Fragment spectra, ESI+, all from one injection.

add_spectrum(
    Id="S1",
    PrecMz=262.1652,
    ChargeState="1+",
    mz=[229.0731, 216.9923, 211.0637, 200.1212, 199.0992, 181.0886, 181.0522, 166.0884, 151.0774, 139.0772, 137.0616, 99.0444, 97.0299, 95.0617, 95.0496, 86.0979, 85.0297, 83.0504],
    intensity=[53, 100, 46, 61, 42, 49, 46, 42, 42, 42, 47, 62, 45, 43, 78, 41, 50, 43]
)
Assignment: Tentative composition C12H24NO5+. This scan alone may not settle the call. Much of the strong signal is not assigned to this ion. Retention time: 0.6 min.

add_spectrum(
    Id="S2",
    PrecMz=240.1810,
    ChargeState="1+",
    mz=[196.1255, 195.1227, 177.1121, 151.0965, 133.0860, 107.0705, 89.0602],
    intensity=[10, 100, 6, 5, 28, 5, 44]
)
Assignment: Losses from the precursor: C2H7N to 195.1227. Fragment formulas: 195.1227 C8H19O5+, 177.1121 C8H17O4+, 151.0965 C6H15O4+, 107.0705 C4H11O3+, 89.0602 C4H9O2+. Likely 3,6,9,12-Tetraoxatetradecan-1-ol, CCOCCOCCOCCOCCO (C10H22O5, [M+NH4]+). Class: Organooxygen compounds. Confidence 0.73. Retention time: 0.6 min.
Ranked candidates for C10H22O5 [M+NH4]+: 3,6,9,12-Tetraoxatetradecan-1-ol, CCOCCOCCOCCOCCO 73%; none of these 27%

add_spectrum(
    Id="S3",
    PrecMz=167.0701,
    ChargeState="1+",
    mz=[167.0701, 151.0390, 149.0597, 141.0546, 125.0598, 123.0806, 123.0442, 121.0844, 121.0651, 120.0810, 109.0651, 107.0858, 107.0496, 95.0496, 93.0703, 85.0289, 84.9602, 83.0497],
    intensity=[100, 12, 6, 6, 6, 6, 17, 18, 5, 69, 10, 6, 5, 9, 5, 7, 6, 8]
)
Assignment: By mass alone: 123.0442 C7H7O2+, 109.0651 C7H9O+, 95.0496 C6H7O+, 85.0289 C4H5O2+, 83.0497 C5H7O+. Formula: undetermined. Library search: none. Retention time: 0.6 min.

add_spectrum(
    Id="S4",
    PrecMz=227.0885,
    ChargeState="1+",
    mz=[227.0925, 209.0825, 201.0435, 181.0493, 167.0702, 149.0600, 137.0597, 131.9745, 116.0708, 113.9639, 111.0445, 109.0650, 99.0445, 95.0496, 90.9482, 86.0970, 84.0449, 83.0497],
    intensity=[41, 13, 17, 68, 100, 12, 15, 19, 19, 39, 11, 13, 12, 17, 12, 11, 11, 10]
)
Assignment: By mass alone: 99.0445 C5H7O2+, 83.0497 C5H7O+. Formula: undetermined. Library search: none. Retention time: 0.7 min.

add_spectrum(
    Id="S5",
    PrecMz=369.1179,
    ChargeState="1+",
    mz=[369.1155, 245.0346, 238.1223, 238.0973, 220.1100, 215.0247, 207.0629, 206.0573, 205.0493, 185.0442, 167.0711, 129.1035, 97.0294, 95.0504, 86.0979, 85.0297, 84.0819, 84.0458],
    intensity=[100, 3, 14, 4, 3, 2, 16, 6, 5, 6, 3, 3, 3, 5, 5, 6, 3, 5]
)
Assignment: Formula: undetermined. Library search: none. Retention time: 0.7 min.

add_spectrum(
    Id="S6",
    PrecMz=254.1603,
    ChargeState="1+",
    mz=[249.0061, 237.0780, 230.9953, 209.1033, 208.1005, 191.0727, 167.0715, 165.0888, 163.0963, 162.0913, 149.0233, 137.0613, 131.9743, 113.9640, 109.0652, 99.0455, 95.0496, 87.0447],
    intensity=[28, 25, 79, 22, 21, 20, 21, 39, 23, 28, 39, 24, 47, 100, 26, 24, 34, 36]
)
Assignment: Losses from the precursor: C2H7N to 209.1033, C3H9NO2 to 163.0963. Formula: undetermined. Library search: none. Retention time: 0.7 min.

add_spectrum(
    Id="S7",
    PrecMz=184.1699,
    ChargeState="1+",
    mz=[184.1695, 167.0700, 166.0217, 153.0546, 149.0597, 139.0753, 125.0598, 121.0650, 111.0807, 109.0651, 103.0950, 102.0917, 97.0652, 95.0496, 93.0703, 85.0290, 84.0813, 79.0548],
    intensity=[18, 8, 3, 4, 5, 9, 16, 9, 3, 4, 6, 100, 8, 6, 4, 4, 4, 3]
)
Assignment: Assigned ions: 102.0917 C5H12NO+, 97.0652 C6H9O+, 95.0496 C6H7O+, 93.0703 C7H9+. Likely formula C11H21NO ([M+H]+, ion C11H22NO+). Confidence 0.74. Retention time: 0.7 min.

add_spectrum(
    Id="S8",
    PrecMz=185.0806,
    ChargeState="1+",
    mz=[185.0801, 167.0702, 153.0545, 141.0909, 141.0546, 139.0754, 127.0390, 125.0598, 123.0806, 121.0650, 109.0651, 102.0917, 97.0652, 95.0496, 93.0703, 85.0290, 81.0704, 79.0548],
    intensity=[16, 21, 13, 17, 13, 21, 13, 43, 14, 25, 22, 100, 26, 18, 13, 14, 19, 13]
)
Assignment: Losses from the precursor: H2O to 167.0702, CH2O2 to 139.0754, C2H4O2 to 125.0598, CH2O2 + H2O to 121.0650. Main product ions: 125.0598 C7H9O2+, 121.0650 C8H9O+, 109.0651 C7H9O+, 97.0652 C6H9O+. Likely formula C9H12O4 ([M+H]+, ion C9H13O4+). Confidence 0.75. Retention time: 0.7 min.

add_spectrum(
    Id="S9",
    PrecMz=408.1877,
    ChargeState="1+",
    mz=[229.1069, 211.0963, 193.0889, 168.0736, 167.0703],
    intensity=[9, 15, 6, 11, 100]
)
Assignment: Fragment formulas: 211.0963 C11H15O4+, 167.0703 C9H11O3+. Tentatively COc1cc(CC(O)CO)cc(OC)c1OC1OC(CO)C(O)C(O)C1O or a related isomer (C17H26O10, [M+NH4]+). Confidence 0.53. Retention time: 0.7 min.
Ranked candidates for C17H26O10 [M+NH4]+: COc1cc(CC(O)CO)cc(OC)c1OC1OC(CO)C(O)C(O)C1O 53%; Todatriol glucoside, COc1cc(CC(O)COC2OC(CO)C(O)C(O)C2O)cc(O)c1OC 10%; COc1cc(CC(O)COC2OC(CO)C(O)C(O)C2O)cc(OC)c1O 6%; none of these 31%

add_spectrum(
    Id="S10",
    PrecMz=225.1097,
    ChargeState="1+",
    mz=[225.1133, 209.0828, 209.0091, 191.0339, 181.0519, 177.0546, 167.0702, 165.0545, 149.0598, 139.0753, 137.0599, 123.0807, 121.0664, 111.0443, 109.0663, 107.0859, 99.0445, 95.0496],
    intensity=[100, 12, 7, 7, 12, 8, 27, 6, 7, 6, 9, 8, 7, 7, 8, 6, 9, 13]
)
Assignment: By mass alone: 99.0445 C5H7O2+. Formula: undetermined. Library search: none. Retention time: 0.7 min.

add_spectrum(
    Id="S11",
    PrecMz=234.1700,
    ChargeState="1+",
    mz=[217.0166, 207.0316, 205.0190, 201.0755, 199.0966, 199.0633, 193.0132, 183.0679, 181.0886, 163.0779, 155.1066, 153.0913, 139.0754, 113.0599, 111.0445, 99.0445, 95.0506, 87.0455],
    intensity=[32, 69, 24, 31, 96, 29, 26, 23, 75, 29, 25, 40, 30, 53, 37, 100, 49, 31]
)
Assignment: Main product ions: 113.0599 C6H9O2+, 99.0445 C5H7O2+. Likely formula C11H20O4 ([M+NH4]+, ion C11H24NO4+). Much of the strong signal is not assigned to this ion. Retention time: 0.7 min.

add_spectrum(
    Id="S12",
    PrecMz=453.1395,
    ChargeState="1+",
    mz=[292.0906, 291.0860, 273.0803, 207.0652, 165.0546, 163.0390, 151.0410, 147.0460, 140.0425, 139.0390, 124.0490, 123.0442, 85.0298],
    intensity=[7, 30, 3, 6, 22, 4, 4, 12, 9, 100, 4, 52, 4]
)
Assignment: Losses from the precursor: C6H10O5 to 291.0860. Tentatively Catechin 7-O-glucopyranoside, OCC1OC(Oc2cc(O)c3c(c2)OC(c2ccc(O)c(O)c2)C(O)C3)C(O)C(O)C1O or a related isomer (C21H24O11, [M+H]+). Class: Flavonoids. Confidence 0.50. Retention time: 0.7 min.
Ranked candidates for C21H24O11 [M+H]+: Catechin 7-O-glucopyranoside, OCC1OC(Oc2cc(O)c3c(c2)OC(c2ccc(O)c(O)c2)C(O)C3)C(O)C(O)C1O 50%; Catechin-5-O-glucoside, OCC1OC(Oc2cc(O)cc3c2CC(O)C(c2ccc(O)c(O)c2)O3)C(O)C(O)C1O 17%; Catechin 4'-O-glucopyranoside, OCC1OC(Oc2ccc(C3Oc4cc(O)cc(O)c4CC3O)cc2O)C(O)C(O)C1O 7%; Catechin 3'-glucoside, OCC1OC(Oc2cc(C3Oc4cc(O)cc(O)c4CC3O)ccc2O)C(O)C(O)C1O 5%; none of these 21%

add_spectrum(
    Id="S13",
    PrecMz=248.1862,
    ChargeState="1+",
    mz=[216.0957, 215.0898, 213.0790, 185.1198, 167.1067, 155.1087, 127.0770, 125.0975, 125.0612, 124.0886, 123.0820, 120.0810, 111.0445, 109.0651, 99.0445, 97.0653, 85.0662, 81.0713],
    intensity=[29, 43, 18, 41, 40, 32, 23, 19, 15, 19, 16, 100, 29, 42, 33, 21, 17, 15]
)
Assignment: Tentative composition C12H26NO4+. This scan alone may not settle the call. Retention time: 0.8 min.

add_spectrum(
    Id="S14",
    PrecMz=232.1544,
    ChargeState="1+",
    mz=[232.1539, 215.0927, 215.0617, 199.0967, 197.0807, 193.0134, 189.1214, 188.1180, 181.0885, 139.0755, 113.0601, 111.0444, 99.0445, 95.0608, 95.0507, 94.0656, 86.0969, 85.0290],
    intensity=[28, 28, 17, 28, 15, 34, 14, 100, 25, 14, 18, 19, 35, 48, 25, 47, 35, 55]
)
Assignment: Losses from the precursor: C6H10O4 to 86.0969. Tentative composition C11H22NO4+. Much of the strong signal is not assigned to this ion. Retention time: 0.8 min.

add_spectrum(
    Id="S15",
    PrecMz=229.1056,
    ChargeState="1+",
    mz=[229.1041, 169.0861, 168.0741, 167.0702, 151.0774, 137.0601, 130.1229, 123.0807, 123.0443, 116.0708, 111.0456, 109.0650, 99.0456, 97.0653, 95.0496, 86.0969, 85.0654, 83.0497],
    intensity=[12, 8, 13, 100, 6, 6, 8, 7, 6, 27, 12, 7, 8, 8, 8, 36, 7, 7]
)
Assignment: By mass alone: 109.0650 C7H9O+, 97.0653 C6H9O+, 95.0496 C6H7O+, 86.0969 C5H12N+, 85.0654 C5H9O+. Often a marker: 86.0969 (leucine or isoleucine immonium); isomers are possible. Formula: undetermined. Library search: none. Retention time: 0.8 min.

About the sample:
Species named by the depositors: Bike
Acquired on: Q Exactive
Study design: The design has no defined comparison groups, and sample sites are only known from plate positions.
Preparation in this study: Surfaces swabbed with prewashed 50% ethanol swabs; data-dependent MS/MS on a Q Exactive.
This injection: extract: 50% ethanol swab; setting: bike and helmet surfaces; material: swab of bike, helmet or lock surface
Project: Wide MS Course Human Habitat Group 1
MassIVE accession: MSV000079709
